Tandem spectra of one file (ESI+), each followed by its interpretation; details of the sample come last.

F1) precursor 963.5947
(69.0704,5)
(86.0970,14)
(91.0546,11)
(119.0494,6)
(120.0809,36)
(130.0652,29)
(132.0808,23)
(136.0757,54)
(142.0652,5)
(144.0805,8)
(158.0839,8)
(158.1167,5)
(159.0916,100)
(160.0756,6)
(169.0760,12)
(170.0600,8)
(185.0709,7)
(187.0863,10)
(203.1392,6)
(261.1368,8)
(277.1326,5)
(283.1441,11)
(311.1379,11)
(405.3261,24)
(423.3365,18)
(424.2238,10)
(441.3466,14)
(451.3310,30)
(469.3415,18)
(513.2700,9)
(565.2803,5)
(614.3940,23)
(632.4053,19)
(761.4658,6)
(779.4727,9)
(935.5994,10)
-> Low-mass fragments fit 160.0756 C10H10NO+, 159.0916 C10H11N2+, 136.0757 C8H10NO+, 132.0808 C9H10N+, 130.0652 C9H8N+, 120.0809 C8H10N+, 91.0546 C7H7+, 86.0970 C5H12N+, 69.0704 C5H9+. It comes off at 519 s.

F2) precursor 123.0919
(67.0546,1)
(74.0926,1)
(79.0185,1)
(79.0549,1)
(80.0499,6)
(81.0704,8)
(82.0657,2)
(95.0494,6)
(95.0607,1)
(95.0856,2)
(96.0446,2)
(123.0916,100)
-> C7H11N2+; most likely C7H10N2 as [M+H]+. No structure assigned. (p = 0.89). It comes off at 521 s.
Peak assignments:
123.0916 = C7H11N2+ precursor
95.0607 = C5H7N2+
82.0657 = C5H8N+
81.0704 = C6H9+
80.0499 = C5H6N+
79.0549 = C6H7+
67.0546 = C5H7+
Structure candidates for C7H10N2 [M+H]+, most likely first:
2,3,5-Trimethylpyrazine, Cc1cnc(C)c(C)n1 (0.10)
none of these (0.90)

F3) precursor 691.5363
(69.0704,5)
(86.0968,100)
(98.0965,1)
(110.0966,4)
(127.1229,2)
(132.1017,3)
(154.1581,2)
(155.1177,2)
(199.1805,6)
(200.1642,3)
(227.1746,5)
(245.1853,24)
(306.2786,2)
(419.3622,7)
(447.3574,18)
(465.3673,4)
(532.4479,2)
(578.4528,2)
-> Best ion formula, uncertain: C39H71N4O6+. (p = 0.76). It comes off at 523 s.
Peak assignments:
199.1805 = C11H23N2O+
86.0968 = C5H12N+
69.0704 = C5H9+

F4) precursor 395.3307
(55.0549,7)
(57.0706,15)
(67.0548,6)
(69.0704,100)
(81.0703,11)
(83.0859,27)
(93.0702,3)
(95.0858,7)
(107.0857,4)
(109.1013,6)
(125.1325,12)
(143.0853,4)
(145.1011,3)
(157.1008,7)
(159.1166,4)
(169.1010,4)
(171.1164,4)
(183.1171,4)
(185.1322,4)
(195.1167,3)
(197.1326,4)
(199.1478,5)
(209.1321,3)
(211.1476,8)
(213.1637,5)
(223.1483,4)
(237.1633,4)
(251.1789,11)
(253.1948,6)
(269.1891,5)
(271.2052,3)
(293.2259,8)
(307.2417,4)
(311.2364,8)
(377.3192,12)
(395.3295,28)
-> C28H43O+; most likely C28H42O as [M+H]+. No structure assigned. Class: Steroids and steroid derivatives. (p = 0.77). It comes off at 525 s.
Peak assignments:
395.3295 = C28H43O+ precursor
253.1948 = C19H25+
213.1637 = C16H21+
199.1478 = C15H19+
185.1322 = C14H17+
169.1010 = C13H13+
159.1166 = C12H15+
157.1008 = C12H13+
125.1325 = C9H17+
109.1013 = C8H13+
107.0857 = C8H11+
95.0858 = C7H11+
83.0859 = C6H11+
81.0703 = C6H9+
69.0704 = C5H9+
67.0548 = C5H7+
57.0706 = C4H9+
55.0549 = C4H7+
Structure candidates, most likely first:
CC(C)C(C)C=CC(C)C1CC=C2C3=C(CCC21C)C1(C)CCC(O)CC1=CC3 as [M+H]+ (0.34)
Cerevisterol, CC(C)C(C)C=CC(C)C1CCC2C3=CC(O)C4(O)CC(O)CCC4(C)C3CCC21C as [M+H-2H2O]+ (0.14)
none of these (0.52)

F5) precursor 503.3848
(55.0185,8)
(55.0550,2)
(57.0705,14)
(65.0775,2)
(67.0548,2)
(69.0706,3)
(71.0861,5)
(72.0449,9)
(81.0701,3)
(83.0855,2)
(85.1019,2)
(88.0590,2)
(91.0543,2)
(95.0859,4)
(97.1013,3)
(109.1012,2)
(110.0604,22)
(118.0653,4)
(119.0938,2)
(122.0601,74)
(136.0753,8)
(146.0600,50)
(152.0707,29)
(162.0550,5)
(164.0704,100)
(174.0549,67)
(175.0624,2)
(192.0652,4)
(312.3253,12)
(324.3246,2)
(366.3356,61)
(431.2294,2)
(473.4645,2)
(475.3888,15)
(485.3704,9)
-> Best ion formula, uncertain: C30H51N2O4+. (p = 0.80). It comes off at 526 s.
Peak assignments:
192.0652 = C10H10NO3+
174.0549 = C10H8NO2+
164.0704 = C9H10NO2+
162.0550 = C9H8NO2+
152.0707 = C8H10NO2+
146.0600 = C9H8NO+
136.0753 = C8H10NO+
122.0601 = C7H8NO+
110.0604 = C6H8NO+
72.0449 = C3H6NO+
71.0861 = C5H11+
57.0705 = C4H9+
55.0185 = C3H3O+

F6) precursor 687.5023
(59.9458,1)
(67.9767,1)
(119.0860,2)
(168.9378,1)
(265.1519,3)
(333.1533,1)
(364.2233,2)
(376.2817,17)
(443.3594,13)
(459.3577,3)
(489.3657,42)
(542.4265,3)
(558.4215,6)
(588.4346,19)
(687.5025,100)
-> C37H68N4NaO6+; most likely C37H68N4O6 as [M+Na]+. No structure assigned. (p = 0.85). It comes off at 531 s.
Peak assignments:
687.5025 = C37H68N4NaO6+ precursor
588.4346 = C32H59N3NaO5+
443.3594 = C23H47N4O4+
376.2817 = C18H38N3O5+
364.2233 = C19H30N3O4+
119.0860 = C9H11+

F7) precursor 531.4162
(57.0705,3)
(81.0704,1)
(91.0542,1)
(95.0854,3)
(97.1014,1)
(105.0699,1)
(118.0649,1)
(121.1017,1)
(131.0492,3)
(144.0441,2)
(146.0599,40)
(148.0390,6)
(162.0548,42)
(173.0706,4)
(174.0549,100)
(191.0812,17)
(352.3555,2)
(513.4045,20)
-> C32H55N2O4+; most likely C32H54N2O4 as [M+H]+. No structure assigned. Class: Indoles and derivatives. (p = 0.80). It comes off at 531 s.
Peak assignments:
513.4045 = C32H53N2O3+
191.0812 = C10H11N2O2+
174.0549 = C10H8NO2+
173.0706 = C10H9N2O+
162.0548 = C9H8NO2+
148.0390 = C8H6NO2+
146.0599 = C9H8NO+
Structure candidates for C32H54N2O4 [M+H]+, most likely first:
CCCCCCCCCCCCCCCCCCCCCC(=O)NCCC1(O)C(=O)Nc2ccc(O)cc21 (in silico) (0.14)
none of these (0.86)

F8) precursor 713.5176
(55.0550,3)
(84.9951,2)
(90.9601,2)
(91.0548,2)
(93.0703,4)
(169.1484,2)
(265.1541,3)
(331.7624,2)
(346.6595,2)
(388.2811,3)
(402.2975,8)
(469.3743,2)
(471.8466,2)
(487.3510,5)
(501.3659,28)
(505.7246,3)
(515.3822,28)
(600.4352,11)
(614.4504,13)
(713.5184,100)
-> Low-mass fragments fit 93.0703 C7H9+, 91.0548 C7H7+. It comes off at 533 s.

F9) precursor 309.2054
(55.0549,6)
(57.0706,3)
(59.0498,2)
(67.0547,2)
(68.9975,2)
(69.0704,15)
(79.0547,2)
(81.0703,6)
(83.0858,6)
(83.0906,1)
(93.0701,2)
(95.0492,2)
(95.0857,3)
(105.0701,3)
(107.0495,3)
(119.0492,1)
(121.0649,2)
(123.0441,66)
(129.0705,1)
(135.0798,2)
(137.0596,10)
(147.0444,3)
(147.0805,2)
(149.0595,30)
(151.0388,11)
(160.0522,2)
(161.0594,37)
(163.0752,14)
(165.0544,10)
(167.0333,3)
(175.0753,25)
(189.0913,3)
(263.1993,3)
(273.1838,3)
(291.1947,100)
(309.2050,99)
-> Ion formula C18H29O4+; adduct and structure open. Class: Benzene and substituted derivatives. (p = 0.92). It comes off at 534 s.
Peak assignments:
309.2050 = C18H29O4+ precursor
165.0544 = C9H9O3+
163.0752 = C10H11O2+
161.0594 = C10H9O2+
151.0388 = C8H7O3+
149.0595 = C9H9O2+
137.0596 = C8H9O2+
123.0441 = C7H7O2+
83.0858 = C6H11+
81.0703 = C6H9+
69.0704 = C5H9+
55.0549 = C4H7+

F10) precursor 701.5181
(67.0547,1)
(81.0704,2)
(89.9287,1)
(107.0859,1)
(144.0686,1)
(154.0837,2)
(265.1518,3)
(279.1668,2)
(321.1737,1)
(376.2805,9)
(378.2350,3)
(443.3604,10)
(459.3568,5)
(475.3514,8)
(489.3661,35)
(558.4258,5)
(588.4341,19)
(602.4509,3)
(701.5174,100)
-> Best ion formula, uncertain: C38H70N4NaO6+. (p = 0.78). It comes off at 536 s.
Peak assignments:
701.5174 = C38H70N4NaO6+ precursor
602.4509 = C33H61N3NaO5+
588.4341 = C32H59N3NaO5+
558.4258 = C31H57N3NaO4+
459.3568 = C26H48N2NaO3+
376.2805 = C18H38N3O5+
279.1668 = C10H23N4O5+
265.1518 = C9H21N4O5+
154.0837 = C6H13NNaO2+
81.0704 = C6H9+

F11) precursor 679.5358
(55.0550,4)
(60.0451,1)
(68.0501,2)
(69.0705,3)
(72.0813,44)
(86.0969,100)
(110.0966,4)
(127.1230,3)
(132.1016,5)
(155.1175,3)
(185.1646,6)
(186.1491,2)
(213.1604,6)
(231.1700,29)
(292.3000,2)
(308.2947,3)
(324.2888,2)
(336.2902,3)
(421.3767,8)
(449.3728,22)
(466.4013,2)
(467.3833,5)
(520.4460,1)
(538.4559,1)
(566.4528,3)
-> Best ion formula, uncertain: C38H71N4O6+. (p = 0.80). It comes off at 539 s.
Peak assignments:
421.3767 = C21H49N4O4+
231.1700 = C11H23N2O3+
213.1604 = C11H21N2O2+
185.1646 = C10H21N2O+
132.1016 = C6H14NO2+
110.0966 = C7H12N+
86.0969 = C5H12N+
72.0813 = C4H10N+
55.0550 = C4H7+

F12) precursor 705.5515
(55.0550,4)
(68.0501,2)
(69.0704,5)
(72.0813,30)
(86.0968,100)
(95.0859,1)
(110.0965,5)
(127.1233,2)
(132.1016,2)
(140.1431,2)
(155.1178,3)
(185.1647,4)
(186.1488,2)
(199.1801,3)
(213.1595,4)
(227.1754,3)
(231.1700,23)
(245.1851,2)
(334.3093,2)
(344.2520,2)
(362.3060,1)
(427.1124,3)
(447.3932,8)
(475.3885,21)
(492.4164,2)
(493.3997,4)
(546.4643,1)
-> Low-mass fragments fit 110.0965 C7H12N+, 86.0968 C5H12N+, 72.0813 C4H10N+. It comes off at 543 s.

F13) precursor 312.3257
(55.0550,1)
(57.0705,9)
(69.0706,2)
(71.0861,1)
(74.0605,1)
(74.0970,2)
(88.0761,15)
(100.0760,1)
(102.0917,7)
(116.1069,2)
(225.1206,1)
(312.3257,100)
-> Tentatively Icosanamide, CCCCCCCCCCCCCCCCCCCC(N)=O or a related isomer (C20H41NO, [M+H]+). Class: Fatty Acyls. (p = 0.52). It comes off at 545 s.
Peak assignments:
312.3257 = C20H42NO+ precursor
116.1069 = C6H14NO+
102.0917 = C5H12NO+
100.0760 = C5H10NO+
88.0761 = C4H10NO+
74.0970 = C4H12N+
74.0605 = C3H8NO+
71.0861 = C5H11+
69.0706 = C5H9+
57.0705 = C4H9+
55.0550 = C4H7+
Structure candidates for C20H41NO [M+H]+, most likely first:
Icosanamide, CCCCCCCCCCCCCCCCCCCC(N)=O (0.35)
none of these (0.65)

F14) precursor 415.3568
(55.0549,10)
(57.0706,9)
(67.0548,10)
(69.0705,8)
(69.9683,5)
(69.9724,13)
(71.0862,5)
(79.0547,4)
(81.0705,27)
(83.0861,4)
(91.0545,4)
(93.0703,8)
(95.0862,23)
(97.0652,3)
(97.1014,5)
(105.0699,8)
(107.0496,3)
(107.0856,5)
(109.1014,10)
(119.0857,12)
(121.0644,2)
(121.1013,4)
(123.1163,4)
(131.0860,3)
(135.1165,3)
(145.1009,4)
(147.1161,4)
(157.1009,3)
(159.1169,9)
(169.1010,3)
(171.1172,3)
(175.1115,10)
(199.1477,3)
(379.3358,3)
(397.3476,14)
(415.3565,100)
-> C28H47O2+; most likely C28H46O2 as [M+H]+. No structure assigned. Class: Steroids and steroid derivatives. (p = 0.82). It comes off at 545 s.
Peak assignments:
415.3565 = C28H47O2+ precursor
397.3476 = C28H45O+
379.3358 = C28H43+
199.1477 = C15H19+
175.1115 = C12H15O+
171.1172 = C13H15+
169.1010 = C13H13+
159.1169 = C12H15+
157.1009 = C12H13+
145.1009 = C11H13+
135.1165 = C10H15+
131.0860 = C10H11+
123.1163 = C9H15+
121.1013 = C9H13+
121.0644 = C8H9O+
119.0857 = C9H11+
109.1014 = C8H13+
107.0856 = C8H11+
107.0496 = C7H7O+
105.0699 = C8H9+
97.1014 = C7H13+
97.0652 = C6H9O+
95.0862 = C7H11+
93.0703 = C7H9+
91.0545 = C7H7+
83.0861 = C6H11+
81.0705 = C6H9+
79.0547 = C6H7+
71.0862 = C5H11+
69.0705 = C5H9+
67.0548 = C5H7+
57.0706 = C4H9+
55.0549 = C4H7+
Structure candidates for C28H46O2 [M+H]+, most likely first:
CCC(CCCC1CCC2C3C(=O)C=C4CC(O)CCC4(C)C3CCC12C)C(C)C (0.09)
4alpha-formyl-5alpha-cholest-8-en-3beta-ol, CC(C)CCCC(C)C1CCC2C3=C(CCC21C)C1(C)CCC(O)C(C=O)C1CC3 (0.07)
CC(C)C(C)CCC(C)C1CCC2C3CC(=O)C4=CC(O)CCC4(C)C3CCC12C (0.05)
none of these (0.79)

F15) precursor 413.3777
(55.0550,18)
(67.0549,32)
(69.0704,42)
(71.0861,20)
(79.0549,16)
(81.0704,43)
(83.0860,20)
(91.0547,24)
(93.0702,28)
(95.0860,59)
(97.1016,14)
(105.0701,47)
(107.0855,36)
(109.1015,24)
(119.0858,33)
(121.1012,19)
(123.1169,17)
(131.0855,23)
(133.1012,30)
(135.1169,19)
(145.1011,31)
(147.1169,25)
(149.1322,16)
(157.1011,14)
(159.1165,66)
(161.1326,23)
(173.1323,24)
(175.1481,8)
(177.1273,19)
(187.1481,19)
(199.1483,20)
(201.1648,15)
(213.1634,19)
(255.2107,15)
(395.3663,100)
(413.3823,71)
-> Low-mass fragments fit 173.1323 C13H17+, 161.1326 C12H17+, 157.1011 C12H13+, 147.1169 C11H15+, 145.1011 C11H13+, 135.1169 C10H15+, 133.1012 C10H13+, 131.0855 C10H11+, 123.1169 C9H15+, 121.1012 C9H13+, 119.0858 C9H11+, 109.1015 C8H13+, 107.0855 C8H11+, 105.0701 C8H9+, 97.1016 C7H13+, 95.0860 C7H11+, 93.0702 C7H9+, 91.0547 C7H7+, 83.0860 C6H11+, 81.0704 C6H9+, 79.0549 C6H7+, 71.0861 C5H11+, 69.0704 C5H9+, 67.0549 C5H7+. It comes off at 547 s.

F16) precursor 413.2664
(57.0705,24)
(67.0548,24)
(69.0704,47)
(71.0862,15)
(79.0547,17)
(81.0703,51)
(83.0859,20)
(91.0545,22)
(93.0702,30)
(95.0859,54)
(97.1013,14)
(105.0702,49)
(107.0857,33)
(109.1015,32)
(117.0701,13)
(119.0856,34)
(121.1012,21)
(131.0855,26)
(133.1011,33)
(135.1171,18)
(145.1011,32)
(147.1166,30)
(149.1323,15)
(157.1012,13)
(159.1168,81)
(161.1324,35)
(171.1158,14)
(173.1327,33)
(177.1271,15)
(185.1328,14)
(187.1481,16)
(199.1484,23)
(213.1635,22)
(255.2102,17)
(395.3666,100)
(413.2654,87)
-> Best ion formula, uncertain: C24H38NaO4+. (p = 0.84). It comes off at 550 s.
Peak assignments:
413.2654 = C24H38NaO4+ precursor
213.1635 = C16H21+
199.1484 = C15H19+
187.1481 = C14H19+
185.1328 = C14H17+
177.1271 = C12H17O+
173.1327 = C13H17+
161.1324 = C12H17+
159.1168 = C12H15+
157.1012 = C12H13+
149.1323 = C11H17+
147.1166 = C11H15+
145.1011 = C11H13+
135.1171 = C10H15+
133.1011 = C10H13+
131.0855 = C10H11+
121.1012 = C9H13+
119.0856 = C9H11+
117.0701 = C9H9+
109.1015 = C8H13+
107.0857 = C8H11+
105.0702 = C8H9+
97.1013 = C7H13+
95.0859 = C7H11+
93.0702 = C7H9+
91.0545 = C7H7+
83.0859 = C6H11+
81.0703 = C6H9+
79.0547 = C6H7+
71.0862 = C5H11+
69.0704 = C5H9+
67.0548 = C5H7+
57.0705 = C4H9+

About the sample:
Instrument: Q Exactive Plus
Setting: city: Norman
Extract: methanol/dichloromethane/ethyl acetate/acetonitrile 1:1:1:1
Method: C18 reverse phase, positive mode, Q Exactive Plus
State: OK
Material: backyard soil
Dataset: Universtiy of Oklahoma USA soils 2019
Accession: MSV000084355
